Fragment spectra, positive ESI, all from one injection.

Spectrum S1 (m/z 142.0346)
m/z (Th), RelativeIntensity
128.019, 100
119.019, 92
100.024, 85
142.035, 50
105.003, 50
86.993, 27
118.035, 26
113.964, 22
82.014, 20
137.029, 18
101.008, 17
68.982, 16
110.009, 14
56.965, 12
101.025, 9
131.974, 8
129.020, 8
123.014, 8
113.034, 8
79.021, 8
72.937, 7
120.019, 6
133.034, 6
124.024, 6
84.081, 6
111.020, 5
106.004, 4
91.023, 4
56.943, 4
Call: Precursor loses CH4O to 110.009, C2H2O to 100.024, C2H4O2 to 82.014. No formula scored well. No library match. RT = 21 s

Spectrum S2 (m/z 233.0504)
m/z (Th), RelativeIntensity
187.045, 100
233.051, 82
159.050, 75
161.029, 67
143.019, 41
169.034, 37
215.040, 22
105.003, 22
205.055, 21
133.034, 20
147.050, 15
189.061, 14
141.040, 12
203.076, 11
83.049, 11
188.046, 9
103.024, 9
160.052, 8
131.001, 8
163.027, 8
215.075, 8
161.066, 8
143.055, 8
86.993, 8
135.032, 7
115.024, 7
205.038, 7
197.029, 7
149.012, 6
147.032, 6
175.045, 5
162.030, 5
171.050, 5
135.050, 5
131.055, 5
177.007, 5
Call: Precursor loses H2O to 215.040, CH2O2 to 187.045, CH2O2 + H2O to 169.034, C2H2O3 to 159.050. No formula scored well. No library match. RT = 21 s

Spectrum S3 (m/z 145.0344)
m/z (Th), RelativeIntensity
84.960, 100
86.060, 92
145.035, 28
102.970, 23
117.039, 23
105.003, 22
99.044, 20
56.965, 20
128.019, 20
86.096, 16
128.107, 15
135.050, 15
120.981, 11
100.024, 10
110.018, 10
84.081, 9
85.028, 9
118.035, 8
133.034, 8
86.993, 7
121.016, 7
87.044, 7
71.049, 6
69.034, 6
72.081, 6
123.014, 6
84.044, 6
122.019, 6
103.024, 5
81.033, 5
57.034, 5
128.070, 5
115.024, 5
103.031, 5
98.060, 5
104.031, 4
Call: Precursor loses CO to 117.039. No formula scored well. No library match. RT = 23 s

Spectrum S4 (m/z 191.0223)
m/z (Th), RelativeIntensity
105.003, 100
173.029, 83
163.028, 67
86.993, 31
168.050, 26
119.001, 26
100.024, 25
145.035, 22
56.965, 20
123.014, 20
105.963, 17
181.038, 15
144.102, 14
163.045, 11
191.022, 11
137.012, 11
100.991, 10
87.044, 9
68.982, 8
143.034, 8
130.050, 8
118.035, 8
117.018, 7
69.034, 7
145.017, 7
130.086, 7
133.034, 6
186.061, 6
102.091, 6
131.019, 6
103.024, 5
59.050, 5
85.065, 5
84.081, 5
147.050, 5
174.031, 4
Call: Probably not a sample metabolite as such: calcium adduct ion, CaC5H11O5+. This scan alone may not settle the call. Estimated probability 0.92. RT = 22 s

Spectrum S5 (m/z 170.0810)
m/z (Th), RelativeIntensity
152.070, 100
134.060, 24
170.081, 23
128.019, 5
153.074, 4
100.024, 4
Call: C8H12NO3+; most likely C8H11NO3 as [M+H]+. No structure assigned. This scan alone may not settle the call. Estimated probability 0.90. RT = 21 s.
Annotated peaks: 134.060 = C8H8NO+ (loss of 2 H2O); 152.070 = C8H10NO2+ (loss of H2O); 170.081 = C8H12NO3+ (precursor)

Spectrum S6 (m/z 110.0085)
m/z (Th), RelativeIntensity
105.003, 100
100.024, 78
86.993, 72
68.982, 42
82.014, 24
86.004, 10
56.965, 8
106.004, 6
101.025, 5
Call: Probably not a sample metabolite as such: magnesium adduct ion, MgC3H4NO2+. Estimated probability 0.96. RT = 21 s

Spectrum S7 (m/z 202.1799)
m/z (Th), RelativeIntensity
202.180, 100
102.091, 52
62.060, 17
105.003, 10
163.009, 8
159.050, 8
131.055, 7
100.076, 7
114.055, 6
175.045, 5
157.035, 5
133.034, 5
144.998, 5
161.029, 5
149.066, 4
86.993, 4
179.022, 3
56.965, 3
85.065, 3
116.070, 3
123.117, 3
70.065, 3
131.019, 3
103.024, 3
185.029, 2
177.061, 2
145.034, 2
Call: C11H24NO2+; most likely C11H23NO2 as [M+H]+. No structure assigned. Estimated probability 0.72. RT = 22 s.
Possible structures for C11H23NO2 [M+H]+ (probability): 4-Hydroxy-1-(2-hydroxyethyl)-2,2,6,6-tetramethylpiperidine, CC1(C)CC(O)CC(C)(C)N1CCO 0.21; something else 0.79
Annotated peaks: 62.060 = C2H8NO+; 70.065 = C4H8N+; 85.065 = C5H9O+; 100.076 = C5H10NO+; 102.091 = C5H12NO+; 116.070 = C5H10NO2+ (loss of C6H14); 123.117 = C9H15+ (loss of C2H9NO2); 202.180 = C11H24NO2+ (precursor)

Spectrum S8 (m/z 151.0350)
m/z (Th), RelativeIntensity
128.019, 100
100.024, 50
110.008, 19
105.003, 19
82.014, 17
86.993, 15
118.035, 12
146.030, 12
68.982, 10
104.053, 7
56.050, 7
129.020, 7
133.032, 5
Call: Probably not a sample metabolite as such: magnesium adduct ion, MgC5H7N2O2+. Estimated probability 0.79. RT = 21 s

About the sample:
Species: Homo sapiens
MS platform: Q Exactive
Study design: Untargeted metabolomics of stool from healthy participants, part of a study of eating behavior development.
Extract: ethanol-water (9:1)
Clinical group: healthy
Method: C18 RP-UHPLC, Q Exactive, positive mode
Material: stool
Title: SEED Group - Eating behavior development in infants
Tags: Metabolomics
Repository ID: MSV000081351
